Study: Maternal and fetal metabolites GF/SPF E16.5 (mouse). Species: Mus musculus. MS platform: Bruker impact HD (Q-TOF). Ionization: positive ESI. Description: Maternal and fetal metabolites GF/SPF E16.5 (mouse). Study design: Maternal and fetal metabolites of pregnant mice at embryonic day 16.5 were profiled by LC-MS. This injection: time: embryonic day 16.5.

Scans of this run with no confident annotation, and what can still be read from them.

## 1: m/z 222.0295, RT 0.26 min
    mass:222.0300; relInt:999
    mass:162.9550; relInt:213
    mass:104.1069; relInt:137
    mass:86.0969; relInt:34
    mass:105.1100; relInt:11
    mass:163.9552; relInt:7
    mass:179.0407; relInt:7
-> Precursor loses C3H9N to 162.9550.

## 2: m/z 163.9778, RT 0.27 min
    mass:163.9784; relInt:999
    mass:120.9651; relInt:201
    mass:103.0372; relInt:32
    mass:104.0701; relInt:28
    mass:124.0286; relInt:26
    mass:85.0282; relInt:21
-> Unassigned.

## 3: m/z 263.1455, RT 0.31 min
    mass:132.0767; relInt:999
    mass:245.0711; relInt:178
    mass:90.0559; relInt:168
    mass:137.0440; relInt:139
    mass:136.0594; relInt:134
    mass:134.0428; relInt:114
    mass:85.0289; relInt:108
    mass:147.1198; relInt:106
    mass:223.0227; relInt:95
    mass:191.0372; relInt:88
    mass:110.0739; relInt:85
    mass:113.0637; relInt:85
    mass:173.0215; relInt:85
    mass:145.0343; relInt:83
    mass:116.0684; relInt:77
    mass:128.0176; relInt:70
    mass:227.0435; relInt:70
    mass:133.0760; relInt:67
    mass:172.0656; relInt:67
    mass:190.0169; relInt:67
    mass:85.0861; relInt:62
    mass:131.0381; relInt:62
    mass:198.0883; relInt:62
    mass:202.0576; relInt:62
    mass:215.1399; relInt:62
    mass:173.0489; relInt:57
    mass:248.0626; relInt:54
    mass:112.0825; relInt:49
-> Ion formula C8H19N6O4+; adduct and structure open. A better scan would help confirm this. (p = 0.94).
Assigned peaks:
- m/z 85.0289 C4H5O2+
- m/z 132.0767 C4H10N3O2+
- m/z 136.0594 C4H10NO4+

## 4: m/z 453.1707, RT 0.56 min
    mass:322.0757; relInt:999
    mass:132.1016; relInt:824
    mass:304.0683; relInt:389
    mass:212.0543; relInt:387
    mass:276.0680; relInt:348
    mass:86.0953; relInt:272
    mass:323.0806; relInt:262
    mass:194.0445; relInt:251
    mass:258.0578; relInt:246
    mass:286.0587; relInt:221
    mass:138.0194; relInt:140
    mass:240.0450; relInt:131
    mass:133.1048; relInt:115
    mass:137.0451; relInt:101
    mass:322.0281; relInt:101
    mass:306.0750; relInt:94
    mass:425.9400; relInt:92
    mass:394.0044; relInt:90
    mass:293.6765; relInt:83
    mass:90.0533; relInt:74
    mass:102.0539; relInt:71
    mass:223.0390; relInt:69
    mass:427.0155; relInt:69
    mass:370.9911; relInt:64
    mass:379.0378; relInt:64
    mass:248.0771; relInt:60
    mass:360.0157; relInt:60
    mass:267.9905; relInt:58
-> By mass alone: 137.0451 C5H5N4O+, 132.1016 C6H14NO2+, 102.0539 C4H8NO2+.

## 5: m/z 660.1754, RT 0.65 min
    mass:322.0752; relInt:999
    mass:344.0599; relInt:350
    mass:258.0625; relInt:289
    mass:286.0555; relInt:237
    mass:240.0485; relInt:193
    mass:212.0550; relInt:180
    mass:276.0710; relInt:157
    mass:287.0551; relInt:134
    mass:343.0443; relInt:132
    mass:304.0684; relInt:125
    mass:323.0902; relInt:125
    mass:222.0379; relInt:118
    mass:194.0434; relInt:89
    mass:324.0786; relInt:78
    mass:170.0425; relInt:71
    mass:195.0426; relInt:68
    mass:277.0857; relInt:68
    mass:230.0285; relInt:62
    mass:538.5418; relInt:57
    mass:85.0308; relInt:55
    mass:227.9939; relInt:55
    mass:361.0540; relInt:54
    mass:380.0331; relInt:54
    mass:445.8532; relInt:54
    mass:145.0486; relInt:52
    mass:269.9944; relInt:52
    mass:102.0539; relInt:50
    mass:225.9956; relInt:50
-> Tentative composition C27H34NO18+. (p = 0.53).
Assigned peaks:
- m/z 102.0539 C4H8NO2+
- m/z 145.0486 C6H9O4+
- m/z 194.0434 C9H8NO4+
- m/z 195.0426 C13H7O2+
- m/z 212.0550 C9H10NO5+
- m/z 222.0379 C10H8NO5+
- m/z 230.0285 C8H8NO7+
- m/z 240.0485 C10H10NO6+
- m/z 276.0710 C10H14NO8+
- m/z 277.0857 C18H13O3+
- m/z 286.0555 C11H12NO8+
- m/z 322.0752 C11H16NO10+
- m/z 323.0902 C19H15O5+
- m/z 343.0443 C17H11O8+
- m/z 344.0599 C13H14NO10+
- m/z 361.0540 C17H13O9+

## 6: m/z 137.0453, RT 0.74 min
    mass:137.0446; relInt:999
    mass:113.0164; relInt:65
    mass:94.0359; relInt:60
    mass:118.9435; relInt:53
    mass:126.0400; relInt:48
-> Ion formula C5H5N4O+; adduct and structure open. Possibly formed in the source.

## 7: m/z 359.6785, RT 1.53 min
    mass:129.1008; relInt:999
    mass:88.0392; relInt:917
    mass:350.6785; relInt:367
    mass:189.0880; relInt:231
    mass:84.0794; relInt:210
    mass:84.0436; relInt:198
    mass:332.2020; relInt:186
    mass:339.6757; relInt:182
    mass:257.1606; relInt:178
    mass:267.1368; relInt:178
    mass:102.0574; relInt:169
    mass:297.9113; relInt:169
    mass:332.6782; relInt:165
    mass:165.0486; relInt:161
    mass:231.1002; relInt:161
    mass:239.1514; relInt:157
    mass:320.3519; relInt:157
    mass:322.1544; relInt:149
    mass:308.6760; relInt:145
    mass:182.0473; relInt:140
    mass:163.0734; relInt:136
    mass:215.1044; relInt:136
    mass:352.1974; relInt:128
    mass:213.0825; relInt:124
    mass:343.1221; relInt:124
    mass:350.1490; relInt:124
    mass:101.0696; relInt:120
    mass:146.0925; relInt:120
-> By mass alone: 88.0392 C3H6NO2+, 84.0436 C4H6NO+.

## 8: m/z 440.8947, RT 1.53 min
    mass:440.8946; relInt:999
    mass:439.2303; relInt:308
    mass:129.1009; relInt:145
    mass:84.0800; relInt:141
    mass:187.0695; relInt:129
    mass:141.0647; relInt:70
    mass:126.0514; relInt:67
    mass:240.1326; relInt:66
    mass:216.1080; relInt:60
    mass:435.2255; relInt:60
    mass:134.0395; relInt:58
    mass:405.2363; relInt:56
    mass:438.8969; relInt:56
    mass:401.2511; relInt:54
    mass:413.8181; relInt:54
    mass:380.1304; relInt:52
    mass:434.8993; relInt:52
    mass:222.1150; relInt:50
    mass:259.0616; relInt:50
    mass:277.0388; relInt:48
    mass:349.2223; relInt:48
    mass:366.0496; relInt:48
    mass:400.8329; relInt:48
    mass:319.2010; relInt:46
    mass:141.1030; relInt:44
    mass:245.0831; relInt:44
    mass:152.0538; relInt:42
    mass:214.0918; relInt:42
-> By mass alone: 141.0647 C6H9N2O2+, 84.0800 C5H10N+.
